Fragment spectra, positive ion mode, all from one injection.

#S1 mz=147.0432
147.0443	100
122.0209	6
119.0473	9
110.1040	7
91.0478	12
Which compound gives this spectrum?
Ion formula C9H7O2+; adduct and structure open. This scan alone may not settle the call. Retention time: 137 s.

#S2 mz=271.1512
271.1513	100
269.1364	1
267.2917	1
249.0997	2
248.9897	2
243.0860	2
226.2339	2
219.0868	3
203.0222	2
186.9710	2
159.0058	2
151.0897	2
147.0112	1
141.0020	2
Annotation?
Tentative composition C12H24NaO5+. Another ion of the same compound would help confirm this. Retention time: 137 s.

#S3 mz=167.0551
167.0555	100	C5H11O6+ (precursor)
155.0593	2
154.0826	2
153.0358	1
152.0228	1
151.0213	11
150.0437	6
149.0441	27	C5H9O5+ loss of H2O
143.9966	1
140.0522	2
133.0244	1
125.9734	1
115.0496	1
Annotation?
Tentative composition C5H11O6+. This scan alone may not settle the call. Confidence 0.88. Retention time: 144 s.
Ranked candidates for C5H10O6 [M+H]+: Xylonic acid, O=C(O)C(O)C(O)C(O)CO: 0.24 | methyl 2-hydroperoxy-3,4-dihydroxybutanoate, COC(=O)C(OO)C(O)CO: 0.03 | not listed: 0.73

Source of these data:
Species: Citrus medica
Acquired on: maXis 4G
Material: leaf
Strain: Citron
Extract: ethanol
Study: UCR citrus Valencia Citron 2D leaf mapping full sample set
